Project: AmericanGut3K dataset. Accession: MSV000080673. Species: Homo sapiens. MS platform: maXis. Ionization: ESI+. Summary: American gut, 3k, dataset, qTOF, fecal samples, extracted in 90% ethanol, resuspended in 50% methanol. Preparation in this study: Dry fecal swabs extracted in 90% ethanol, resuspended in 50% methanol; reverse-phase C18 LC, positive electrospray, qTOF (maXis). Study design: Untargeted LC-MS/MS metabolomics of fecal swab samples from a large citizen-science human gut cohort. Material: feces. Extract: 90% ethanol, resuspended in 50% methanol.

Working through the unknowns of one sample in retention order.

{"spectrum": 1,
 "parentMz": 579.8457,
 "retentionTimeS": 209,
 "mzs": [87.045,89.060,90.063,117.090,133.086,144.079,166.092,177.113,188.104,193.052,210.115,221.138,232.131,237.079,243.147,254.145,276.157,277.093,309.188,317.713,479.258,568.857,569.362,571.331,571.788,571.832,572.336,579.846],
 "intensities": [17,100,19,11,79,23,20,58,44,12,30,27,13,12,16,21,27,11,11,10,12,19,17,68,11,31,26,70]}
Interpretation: Small ions: 89.060 C4H9O2+. Possible markers: 89.060 (polyethylene glycol unit). No formula scored well. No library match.

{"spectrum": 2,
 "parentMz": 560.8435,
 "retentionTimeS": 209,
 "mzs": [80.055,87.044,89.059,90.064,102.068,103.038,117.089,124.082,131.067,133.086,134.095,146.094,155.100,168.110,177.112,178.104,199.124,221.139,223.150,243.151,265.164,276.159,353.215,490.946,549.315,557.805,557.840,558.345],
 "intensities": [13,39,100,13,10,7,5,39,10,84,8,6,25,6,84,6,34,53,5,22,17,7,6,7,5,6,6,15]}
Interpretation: Small ions: 89.059 C4H9O2+, 87.044 C4H7O2+. Possible markers: 89.059 (polyethylene glycol unit). No formula scored well. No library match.

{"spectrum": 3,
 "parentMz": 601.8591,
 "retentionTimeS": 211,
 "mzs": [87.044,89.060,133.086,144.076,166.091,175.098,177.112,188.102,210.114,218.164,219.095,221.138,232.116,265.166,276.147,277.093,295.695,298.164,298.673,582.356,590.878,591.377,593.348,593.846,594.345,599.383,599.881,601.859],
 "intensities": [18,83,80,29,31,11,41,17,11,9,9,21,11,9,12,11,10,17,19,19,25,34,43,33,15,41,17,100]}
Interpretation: Small ions: 89.060 C4H9O2+, 87.044 C4H7O2+. Possible markers: 89.060 (polyethylene glycol unit). No formula scored well. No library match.

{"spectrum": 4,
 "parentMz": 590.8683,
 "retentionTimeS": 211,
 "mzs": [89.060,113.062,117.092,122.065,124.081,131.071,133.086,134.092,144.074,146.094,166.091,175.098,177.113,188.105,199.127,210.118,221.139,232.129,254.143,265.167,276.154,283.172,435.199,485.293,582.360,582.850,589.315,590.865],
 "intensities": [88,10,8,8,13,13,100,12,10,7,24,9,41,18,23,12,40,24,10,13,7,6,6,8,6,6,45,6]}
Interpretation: Small ions: 117.092 C6H13O2+, 89.060 C4H9O2+. Possible markers: 89.060 (polyethylene glycol unit). No formula scored well. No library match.

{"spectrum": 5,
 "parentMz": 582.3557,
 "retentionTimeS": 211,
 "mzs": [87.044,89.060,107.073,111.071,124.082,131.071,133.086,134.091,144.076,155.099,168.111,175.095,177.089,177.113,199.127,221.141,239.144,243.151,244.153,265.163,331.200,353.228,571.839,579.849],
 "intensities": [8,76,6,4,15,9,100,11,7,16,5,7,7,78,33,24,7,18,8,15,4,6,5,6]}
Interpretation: Small ions: 144.076 C5H10N3O2+, 131.071 C6H11O3+, 89.060 C4H9O2+, 87.044 C4H7O2+. Possible markers: 89.060 (polyethylene glycol unit). No formula scored well. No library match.

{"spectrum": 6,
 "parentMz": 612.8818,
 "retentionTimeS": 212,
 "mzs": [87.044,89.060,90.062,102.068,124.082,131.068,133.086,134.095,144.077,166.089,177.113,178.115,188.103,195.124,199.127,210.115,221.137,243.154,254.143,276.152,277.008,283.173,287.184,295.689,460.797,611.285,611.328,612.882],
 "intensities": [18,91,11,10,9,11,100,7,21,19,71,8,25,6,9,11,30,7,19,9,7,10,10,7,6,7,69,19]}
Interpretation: Small ions: 89.060 C4H9O2+, 87.044 C4H7O2+. Possible markers: 89.060 (polyethylene glycol unit). No formula scored well. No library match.

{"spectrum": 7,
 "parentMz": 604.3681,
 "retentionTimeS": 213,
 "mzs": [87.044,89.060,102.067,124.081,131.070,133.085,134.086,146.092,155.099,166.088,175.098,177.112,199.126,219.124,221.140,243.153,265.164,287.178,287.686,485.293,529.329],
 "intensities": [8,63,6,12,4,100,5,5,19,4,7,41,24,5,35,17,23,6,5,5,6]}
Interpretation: Tentative composition C30H54NO11+. A better scan would help confirm this.
Peaks: 485.293 C22H45O11+ (loss of C8H9N); 287.178 C22H23+; 265.164 C12H25O6+; 221.140 C13H19NO2+•; 177.112 C8H17O4+; 131.070 C6H11O3+; 89.060 C4H9O2+; 87.044 C4H7O2+

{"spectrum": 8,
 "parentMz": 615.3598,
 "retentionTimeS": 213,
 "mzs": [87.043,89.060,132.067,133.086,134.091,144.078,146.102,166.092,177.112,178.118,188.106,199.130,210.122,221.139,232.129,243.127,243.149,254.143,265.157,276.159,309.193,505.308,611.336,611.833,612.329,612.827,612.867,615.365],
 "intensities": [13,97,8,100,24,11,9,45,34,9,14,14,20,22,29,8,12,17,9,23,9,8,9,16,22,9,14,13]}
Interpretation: Small ions: 89.060 C4H9O2+, 87.043 C4H7O2+. Possible markers: 89.060 (polyethylene glycol unit). No formula scored well. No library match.

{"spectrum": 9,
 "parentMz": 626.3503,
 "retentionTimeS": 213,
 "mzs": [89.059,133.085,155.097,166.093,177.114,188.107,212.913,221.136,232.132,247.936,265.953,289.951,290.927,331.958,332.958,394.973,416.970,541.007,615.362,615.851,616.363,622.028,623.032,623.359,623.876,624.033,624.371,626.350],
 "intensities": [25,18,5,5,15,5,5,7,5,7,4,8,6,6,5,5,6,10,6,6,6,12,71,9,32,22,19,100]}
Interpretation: Tentative composition C30H53NNaO11+. Another ion of the same compound would help confirm this.

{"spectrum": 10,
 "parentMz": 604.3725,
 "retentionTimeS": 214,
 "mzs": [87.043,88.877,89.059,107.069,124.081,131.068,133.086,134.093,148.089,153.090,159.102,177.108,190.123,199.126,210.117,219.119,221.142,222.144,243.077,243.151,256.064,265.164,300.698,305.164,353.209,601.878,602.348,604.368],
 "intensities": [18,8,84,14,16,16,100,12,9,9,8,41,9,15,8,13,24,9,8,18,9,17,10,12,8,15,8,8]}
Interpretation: Tentative composition C30H54NO11+. A better scan would help confirm this.
Peaks: 604.368 C30H54NO11+ precursor; 265.164 C12H25O6+; 221.142 C13H19NO2+•; 190.123 C12H16NO+; 159.102 C8H15O3+; 153.090 C9H13O2+; 89.059 C4H9O2+; 87.043 C4H7O2+

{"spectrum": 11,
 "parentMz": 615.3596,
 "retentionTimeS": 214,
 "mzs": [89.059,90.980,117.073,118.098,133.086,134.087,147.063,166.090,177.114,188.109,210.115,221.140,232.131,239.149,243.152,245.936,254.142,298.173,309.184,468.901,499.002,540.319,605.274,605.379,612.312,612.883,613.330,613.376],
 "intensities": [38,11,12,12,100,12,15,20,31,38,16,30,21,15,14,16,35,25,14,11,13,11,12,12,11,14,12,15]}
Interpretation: Small ions: 89.059 C4H9O2+. Possible markers: 89.059 (polyethylene glycol unit). No formula scored well. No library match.

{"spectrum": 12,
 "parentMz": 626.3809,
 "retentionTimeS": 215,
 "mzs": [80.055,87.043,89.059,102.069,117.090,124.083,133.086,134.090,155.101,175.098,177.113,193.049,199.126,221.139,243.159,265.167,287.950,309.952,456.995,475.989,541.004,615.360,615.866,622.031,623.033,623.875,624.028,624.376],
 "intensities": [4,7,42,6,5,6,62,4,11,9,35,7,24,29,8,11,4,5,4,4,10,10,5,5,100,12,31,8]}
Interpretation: Small ions: 89.059 C4H9O2+, 87.043 C4H7O2+. Possible markers: 89.059 (polyethylene glycol unit). No formula scored well. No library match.

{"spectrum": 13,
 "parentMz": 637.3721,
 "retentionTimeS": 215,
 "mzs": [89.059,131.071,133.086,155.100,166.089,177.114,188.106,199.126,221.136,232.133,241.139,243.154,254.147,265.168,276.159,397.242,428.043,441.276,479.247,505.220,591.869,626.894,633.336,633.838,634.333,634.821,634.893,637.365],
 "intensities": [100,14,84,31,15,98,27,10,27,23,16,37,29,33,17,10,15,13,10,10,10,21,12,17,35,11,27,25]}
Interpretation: Small ions: 89.059 C4H9O2+. Possible markers: 89.059 (polyethylene glycol unit). No formula scored well. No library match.

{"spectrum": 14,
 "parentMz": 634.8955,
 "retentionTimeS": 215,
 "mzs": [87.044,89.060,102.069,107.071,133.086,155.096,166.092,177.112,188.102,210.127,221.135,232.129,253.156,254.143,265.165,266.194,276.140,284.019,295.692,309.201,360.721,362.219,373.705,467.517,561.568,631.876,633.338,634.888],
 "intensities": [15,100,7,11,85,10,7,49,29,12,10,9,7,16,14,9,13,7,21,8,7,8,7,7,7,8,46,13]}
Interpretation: Small ions: 107.071 C4H11O3+, 89.060 C4H9O2+, 87.044 C4H7O2+. Possible markers: 89.060 (polyethylene glycol unit). No formula scored well. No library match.

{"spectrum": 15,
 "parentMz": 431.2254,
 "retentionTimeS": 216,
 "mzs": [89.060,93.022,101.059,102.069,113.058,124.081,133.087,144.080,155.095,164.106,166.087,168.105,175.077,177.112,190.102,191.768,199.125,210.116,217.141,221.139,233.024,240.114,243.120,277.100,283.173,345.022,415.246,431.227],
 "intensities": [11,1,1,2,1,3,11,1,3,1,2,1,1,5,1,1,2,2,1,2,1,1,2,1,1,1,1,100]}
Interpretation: Tentative composition C19H36NaO9+. Another ion of the same compound would help confirm this.

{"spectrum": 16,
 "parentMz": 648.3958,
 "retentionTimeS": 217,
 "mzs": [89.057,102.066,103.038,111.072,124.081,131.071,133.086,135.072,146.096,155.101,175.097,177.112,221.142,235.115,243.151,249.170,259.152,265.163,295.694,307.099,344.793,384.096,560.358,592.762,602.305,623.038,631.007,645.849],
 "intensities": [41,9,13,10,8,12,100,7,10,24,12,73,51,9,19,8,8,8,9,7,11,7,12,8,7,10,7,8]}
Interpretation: Tentative composition C32H58NO12+.
Peaks: 265.163 C12H25O6+; 259.152 C13H23O5+; 249.170 C12H25O5+; 221.142 C13H19NO2+•; 177.112 C8H17O4+; 175.097 C8H15O4+; 146.096 C10H12N+; 131.071 C6H11O3+; 103.038 C4H7O3+

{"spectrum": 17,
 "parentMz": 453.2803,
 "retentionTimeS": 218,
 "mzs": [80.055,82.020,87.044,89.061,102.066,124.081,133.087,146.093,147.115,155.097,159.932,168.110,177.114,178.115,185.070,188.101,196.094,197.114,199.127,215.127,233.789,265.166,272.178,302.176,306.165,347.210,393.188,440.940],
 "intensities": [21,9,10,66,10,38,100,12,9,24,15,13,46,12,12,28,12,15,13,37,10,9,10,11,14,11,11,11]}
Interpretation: Small ions: 102.066 C3H8N3O+, 87.044 C4H7O2+. No formula scored well. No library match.

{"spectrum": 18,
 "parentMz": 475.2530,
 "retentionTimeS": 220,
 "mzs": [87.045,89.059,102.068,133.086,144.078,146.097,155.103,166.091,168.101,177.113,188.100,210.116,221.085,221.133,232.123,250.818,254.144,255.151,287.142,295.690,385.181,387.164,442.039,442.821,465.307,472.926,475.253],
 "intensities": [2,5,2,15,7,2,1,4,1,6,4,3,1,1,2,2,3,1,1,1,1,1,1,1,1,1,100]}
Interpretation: Small ions: 146.097 C10H12N+, 89.059 C4H9O2+. Possible markers: 89.059 (polyethylene glycol unit). No formula scored well. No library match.

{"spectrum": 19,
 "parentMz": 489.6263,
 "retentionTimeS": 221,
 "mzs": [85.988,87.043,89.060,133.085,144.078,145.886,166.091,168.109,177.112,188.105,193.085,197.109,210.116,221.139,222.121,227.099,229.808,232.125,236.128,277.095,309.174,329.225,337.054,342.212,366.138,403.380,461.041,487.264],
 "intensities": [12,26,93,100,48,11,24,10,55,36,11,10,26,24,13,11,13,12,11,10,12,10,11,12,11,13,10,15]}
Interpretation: Small ions: 89.060 C4H9O2+, 87.043 C4H7O2+. Possible markers: 89.060 (polyethylene glycol unit). No formula scored well. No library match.
